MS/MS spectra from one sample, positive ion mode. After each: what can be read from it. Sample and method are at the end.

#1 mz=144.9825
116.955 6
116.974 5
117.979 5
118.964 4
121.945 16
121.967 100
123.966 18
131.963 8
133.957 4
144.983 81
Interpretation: Likely inorganic or metal-containing ion. It comes off at 12.1 min.

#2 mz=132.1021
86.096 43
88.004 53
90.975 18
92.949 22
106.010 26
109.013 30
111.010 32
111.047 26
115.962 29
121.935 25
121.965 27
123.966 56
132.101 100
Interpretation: C6H14NO2+; most likely C6H13NO2 as [M+H]+. No structure assigned. Some main peaks are unassigned, so the spectrum may be mixed. It comes off at 12.5 min.

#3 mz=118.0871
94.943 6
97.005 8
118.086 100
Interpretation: Ion formula probably C5H12NO2+. A better scan would help confirm this. It comes off at 12.5 min.

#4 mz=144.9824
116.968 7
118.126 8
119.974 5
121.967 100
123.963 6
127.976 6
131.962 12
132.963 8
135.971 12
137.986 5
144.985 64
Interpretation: Likely inorganic or metal-containing ion. It comes off at 12.1 min.

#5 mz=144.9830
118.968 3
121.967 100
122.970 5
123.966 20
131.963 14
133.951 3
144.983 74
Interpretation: Likely inorganic or metal-containing ion. It comes off at 12.7 min.

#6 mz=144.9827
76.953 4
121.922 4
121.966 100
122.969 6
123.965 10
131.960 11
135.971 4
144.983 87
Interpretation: Likely inorganic or metal-containing ion. It comes off at 12.7 min.

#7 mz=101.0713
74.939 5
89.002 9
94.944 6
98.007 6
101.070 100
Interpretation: The ion is C4H9N2O+. It comes off at 12.0 min.

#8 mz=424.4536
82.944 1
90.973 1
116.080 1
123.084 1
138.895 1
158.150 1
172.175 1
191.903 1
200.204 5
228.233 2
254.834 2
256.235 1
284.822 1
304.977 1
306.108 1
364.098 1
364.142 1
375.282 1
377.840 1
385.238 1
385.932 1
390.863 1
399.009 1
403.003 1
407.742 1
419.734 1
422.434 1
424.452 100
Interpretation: Ion formula probably C28H58NO+. A better scan would help confirm this. It comes off at 12.2 min.

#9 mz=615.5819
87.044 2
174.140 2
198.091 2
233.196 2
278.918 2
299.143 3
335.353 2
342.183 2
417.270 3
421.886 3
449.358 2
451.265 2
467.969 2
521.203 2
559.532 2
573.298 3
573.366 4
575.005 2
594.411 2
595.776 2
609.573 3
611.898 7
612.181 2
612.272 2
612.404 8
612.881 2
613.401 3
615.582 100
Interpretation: The ion is C38H76N2NaO2+. Another ion of the same compound would help confirm this. It comes off at 12.3 min.

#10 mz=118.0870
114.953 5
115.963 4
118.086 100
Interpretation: Ion formula probably C5H12NO2+. It comes off at 12.4 min.

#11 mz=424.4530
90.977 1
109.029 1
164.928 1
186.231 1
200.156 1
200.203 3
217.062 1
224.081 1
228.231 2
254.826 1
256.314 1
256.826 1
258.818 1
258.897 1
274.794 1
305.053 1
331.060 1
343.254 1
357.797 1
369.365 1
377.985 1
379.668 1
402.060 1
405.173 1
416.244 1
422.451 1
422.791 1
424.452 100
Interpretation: Ion formula probably C28H58NO+. A better scan would help confirm this. It comes off at 12.2 min.

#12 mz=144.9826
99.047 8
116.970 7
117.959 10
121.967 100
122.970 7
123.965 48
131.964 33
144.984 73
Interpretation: Likely inorganic or metal-containing ion. It comes off at 12.1 min.

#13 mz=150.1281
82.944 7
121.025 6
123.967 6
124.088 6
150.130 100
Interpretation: Ion formula probably C10H16N+. A better scan would help confirm this. It comes off at 12.6 min.

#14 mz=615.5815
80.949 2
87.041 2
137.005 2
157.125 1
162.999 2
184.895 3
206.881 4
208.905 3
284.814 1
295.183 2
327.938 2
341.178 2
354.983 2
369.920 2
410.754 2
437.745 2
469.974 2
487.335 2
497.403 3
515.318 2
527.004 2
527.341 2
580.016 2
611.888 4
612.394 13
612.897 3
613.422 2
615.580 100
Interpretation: Ion formula probably C38H76N2NaO2+. Another ion of the same compound would help confirm this. It comes off at 12.3 min.

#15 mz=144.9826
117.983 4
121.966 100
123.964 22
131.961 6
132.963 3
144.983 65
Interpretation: Likely inorganic or metal-containing ion. It comes off at 12.6 min.

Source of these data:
Organism: Mus musculus
MS platform: Bruker impact HD (Q-TOF)
Preparation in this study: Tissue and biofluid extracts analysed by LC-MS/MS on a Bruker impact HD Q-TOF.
Study design: Metabolomics of maternal and fetal tissues and biofluids in a mouse maternal immune stimulation (MIA) model at embryonic day 17.5. Dams were injected with saline or poly(I:C), and many organs were sampled to study the fetomaternal metabolome and the microbiome's role.
This injection: material: serum; treatment: poly(I:C) (maternal immune stimulation); time: embryonic day 17.5
Title: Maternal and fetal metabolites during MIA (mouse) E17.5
